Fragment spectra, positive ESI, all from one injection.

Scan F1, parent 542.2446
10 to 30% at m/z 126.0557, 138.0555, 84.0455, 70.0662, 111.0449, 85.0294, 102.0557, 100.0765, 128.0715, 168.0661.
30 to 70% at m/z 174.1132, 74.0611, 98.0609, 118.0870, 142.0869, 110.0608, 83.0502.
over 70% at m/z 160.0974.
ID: By mass alone: 174.1132 C8H16NO3+, 142.0869 C7H12NO2+, 138.0555 C7H8NO2+, 128.0715 C6H10NO2+, 126.0557 C6H8NO2+, 118.0870 C5H12NO2+, 111.0449 C6H7O2+, 110.0608 C6H8NO+, 102.0557 C4H8NO2+, 100.0765 C5H10NO+, 98.0609 C5H8NO+, 85.0294 C4H5O2+, 84.0455 C4H6NO+, 83.0502 C5H7O+. No confident formula. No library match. RT 2.9 min.

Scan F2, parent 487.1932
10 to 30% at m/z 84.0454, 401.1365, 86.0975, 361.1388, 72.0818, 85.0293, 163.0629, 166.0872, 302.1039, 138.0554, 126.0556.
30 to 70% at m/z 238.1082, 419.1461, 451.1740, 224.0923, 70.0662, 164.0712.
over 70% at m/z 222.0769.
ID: By mass alone: 126.0556 C6H8NO2+, 86.0975 C5H12N+, 85.0293 C4H5O2+, 84.0454 C4H6NO+. No confident formula. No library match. RT 2.9 min.

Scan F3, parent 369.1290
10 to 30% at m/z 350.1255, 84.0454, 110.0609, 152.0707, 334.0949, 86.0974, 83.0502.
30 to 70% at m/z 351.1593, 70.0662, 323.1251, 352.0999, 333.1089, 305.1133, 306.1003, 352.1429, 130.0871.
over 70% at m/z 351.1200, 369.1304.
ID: Losses from the precursor: H2O to 351.1200, H2O + NH3 to 334.0949, CH2O2 to 323.1251. By mass alone: 130.0871 C6H12NO2+, 110.0609 C6H8NO+, 86.0974 C5H12N+, 84.0454 C4H6NO+, 83.0502 C5H7O+. No confident formula. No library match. RT 3.0 min.

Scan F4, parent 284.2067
10 to 30% at m/z 136.0762 [C8H10NO+], 196.0972, 119.0864 [C9H11+], 267.1368, 112.0763 [C6H10NO+], 180.1026, 124.0766 [C7H10NO+], 72.0818 [C4H10N+], 84.0817 [C5H10N+], 178.0869.
30 to 70% at m/z 266.1760, 70.0662 [C4H8N+], 266.1396, 86.0974 [C5H12N+], 266.1037.
over 70% at m/z 239.1499 [C10H23O6+ loss of C2H7N], 89.0607 [C4H9O2+], 133.0865.
ID: Ion formula probably C12H30NO6+. (p = 0.56). RT 3.1 min.

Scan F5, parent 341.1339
10 to 30% at m/z 70.0662 [C4H8N+], 295.1299, 306.0983, 322.1336, 124.0762 [C7H10NO+], 111.0449 [C6H7O2+], 305.1137, 84.0818 [C5H10N+], 296.1142 [C14H18NO6+ loss of CH3NO], 138.0556 [C7H8NO2+], 234.1122, 277.1204 [C14H17N2O4+ loss of CH2O2 + H2O], 152.0710 [C8H10NO2+].
30 to 70% at m/z 323.1247, 324.1095 [C15H18NO7+ loss of NH3], 278.1037 [C14H16NO5+ loss of CH5NO2], 323.1631.
over 70% at m/z 341.1361 [precursor].
ID: Ion formula probably C15H21N2O7+. (p = 0.52). RT 3.1 min.

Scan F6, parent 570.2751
10 to 30% at m/z 142.0869 [C7H12NO2+], 126.0556 [C6H8NO2+], 138.0556 [C7H8NO2+], 70.0663 [C4H8N+], 111.0448 [C6H7O2+], 170.0818 [C8H12NO3+], 156.1027 [C8H14NO2+], 570.2681, 110.0610 [C6H8NO+], 84.0454 [C4H6NO+], 98.0611 [C5H8NO+], 168.0662 [C8H10NO3+], 128.0713 [C6H10NO2+].
30 to 70% at m/z 58.0663 [C3H8N+], 83.0502 [C5H7O+], 188.1289 [C9H18NO3+].
over 70% at m/z 124.0765 [C7H10NO+], 174.1133 [C8H16NO3+].
ID: Ion formula probably C24H44NO14+. (p = 0.56). RT 3.2 min.

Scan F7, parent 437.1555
30 to 70% at m/z 138.0559 [C7H8NO2+], 420.1324 [C20H22NO9+ loss of NH3], 70.0663 [C4H8N+], 110.0611 [C6H8NO+], 120.0815 [C8H10N+], 86.0975 [C5H12N+], 111.0449 [C6H7O2+], 136.0765 [C8H10NO+], 168.0660 [C8H10NO3+], 84.0820 [C5H10N+], 418.1599, 95.0500 [C6H7O+], 83.0502 [C5H7O+].
over 70% at m/z 419.1462, 171.1137 [C8H15N2O2+], 126.0558 [C6H8NO2+], 84.0455 [C4H6NO+], 154.0869 [C8H12NO2+].
ID: Ion formula probably C20H25N2O9+. (p = 0.81). RT 3.3 min.

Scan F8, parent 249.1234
up to 10% at m/z 216.0900, 232.1171, 203.1193 [C12H15N2O+ loss of CH2O2], 188.0947.
30 to 70% at m/z 249.1245 [precursor].
over 70% at m/z 231.1138 [C13H15N2O2+ loss of H2O].
ID: C13H17N2O3+; most likely C13H16N2O3 as [M+H]+. No structure assigned. (p = 0.89). RT 3.4 min.
Possible structures for C13H16N2O3 [M+H]+ (probability): Cc1c(N)c(O)c2c(C)c3n(c2c1O)CCC3O, p=0.05 | Cc1c(CO)c2c(n1C)C(=O)C=C(N(C)C)C2=O, p=0.05 | CC1=C(N2CC2)C(=O)C(CCO)=C(N2CC2)C1=O, p=0.03 | none of these, p=0.87

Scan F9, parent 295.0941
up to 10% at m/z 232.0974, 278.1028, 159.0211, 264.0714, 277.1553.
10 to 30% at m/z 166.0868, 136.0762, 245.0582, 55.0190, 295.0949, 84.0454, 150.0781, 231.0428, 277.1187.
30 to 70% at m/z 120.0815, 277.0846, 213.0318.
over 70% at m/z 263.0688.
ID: Losses from the precursor: H2O to 277.0846, CH4O to 263.0688. By mass alone: 150.0781 C6H8N5+, 136.0762 C8H10NO+, 120.0815 C8H10N+, 84.0454 C4H6NO+. Candidate ion formulas, none certain: C14H11N6O2+ (56% of fragment height). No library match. RT 3.5 min.

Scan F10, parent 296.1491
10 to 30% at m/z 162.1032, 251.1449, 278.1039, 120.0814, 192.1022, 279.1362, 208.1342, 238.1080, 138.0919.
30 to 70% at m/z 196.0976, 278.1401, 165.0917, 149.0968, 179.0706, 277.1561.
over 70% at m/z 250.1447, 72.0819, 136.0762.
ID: Losses from the precursor: H2O to 278.1401, CH2O2 to 250.1447. By mass alone: 162.1032 C9H12N3+, 149.0968 C10H13O+, 138.0919 C8H12NO+, 136.0762 C8H10NO+, 120.0814 C8H10N+. No confident formula. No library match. RT 3.8 min.

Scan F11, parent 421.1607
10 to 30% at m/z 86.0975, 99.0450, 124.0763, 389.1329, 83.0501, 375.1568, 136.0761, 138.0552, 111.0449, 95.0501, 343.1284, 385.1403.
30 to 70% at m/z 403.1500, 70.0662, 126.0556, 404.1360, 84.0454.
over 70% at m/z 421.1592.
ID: Losses from the precursor: NH3 to 404.1360, CH2O2 to 375.1568. By mass alone: 126.0556 C6H8NO2+, 124.0763 C7H10NO+, 111.0449 C6H7O2+, 99.0450 C5H7O2+, 95.0501 C6H7O+, 86.0975 C5H12N+, 84.0454 C4H6NO+, 83.0501 C5H7O+. No confident formula. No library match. RT 3.8 min.

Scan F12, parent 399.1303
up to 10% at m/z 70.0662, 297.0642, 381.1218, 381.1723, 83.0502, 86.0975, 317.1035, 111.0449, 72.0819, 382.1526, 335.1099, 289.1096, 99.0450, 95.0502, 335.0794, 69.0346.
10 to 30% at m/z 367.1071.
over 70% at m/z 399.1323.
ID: Likely metal adduct ion. (p = 0.50). RT 3.9 min.

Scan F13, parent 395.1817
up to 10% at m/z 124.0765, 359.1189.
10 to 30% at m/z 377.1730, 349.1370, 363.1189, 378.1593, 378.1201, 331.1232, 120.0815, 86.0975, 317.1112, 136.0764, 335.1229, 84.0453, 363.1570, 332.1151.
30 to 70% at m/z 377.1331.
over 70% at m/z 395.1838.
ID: Losses from the precursor: H2O to 377.1730, CH4O to 363.1570. By mass alone: 136.0764 C8H10NO+, 124.0765 C7H10NO+, 120.0815 C8H10N+, 86.0975 C5H12N+, 84.0453 C4H6NO+. No confident formula. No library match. RT 4.0 min.

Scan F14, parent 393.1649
up to 10% at m/z 95.0500 [C6H7O+], 126.0556 [C6H8NO2+], 120.0816 [C8H10N+].
10 to 30% at m/z 375.1561, 361.1421 [C18H21N2O6+ loss of CH4O], 376.1402, 333.1461 [C17H21N2O5+ loss of C2H4O2], 375.1165, 315.1343 [C14H21NO7+•], 86.0974 [C5H12N+], 70.0662 [C4H8N+], 72.0818 [C4H10N+], 136.0761 [C8H10NO+], 347.1196, 124.0764 [C7H10NO+], 348.1497, 347.1593.
over 70% at m/z 393.1680 [precursor].
ID: Ion formula probably C19H25N2O7+. This scan alone may not settle the call. (p = 0.86). RT 4.0 min.

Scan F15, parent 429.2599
10 to 30% at m/z 124.0765 [C7H10NO+], 70.0663 [C4H8N+], 72.0819 [C4H10N+], 148.0763 [C9H10NO+], 375.2289, 147.1174 [C11H15+], 429.2566, 175.1118, 121.0655 [C8H9O+], 412.2529, 93.0710 [C7H9+], 130.0869 [C6H12NO2+], 105.0709 [C8H9+], 107.0866 [C8H11+].
30 to 70% at m/z 393.2397, 86.0975 [C5H12N+], 166.0870 [C9H12NO2+].
over 70% at m/z 411.2506 [C21H35N2O6+ loss of H2O].
ID: Ion formula probably C21H37N2O7+. (p = 0.54). RT 4.2 min.

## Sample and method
Source given for the study: environmental samples
Study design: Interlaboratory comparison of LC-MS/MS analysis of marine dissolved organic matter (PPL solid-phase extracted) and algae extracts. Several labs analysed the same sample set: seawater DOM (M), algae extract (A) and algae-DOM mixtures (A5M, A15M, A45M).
Sample metadata: extract: PPL solid-phase extraction; method: laboratory 12; material: algae extract 5% in marine DOM
Project: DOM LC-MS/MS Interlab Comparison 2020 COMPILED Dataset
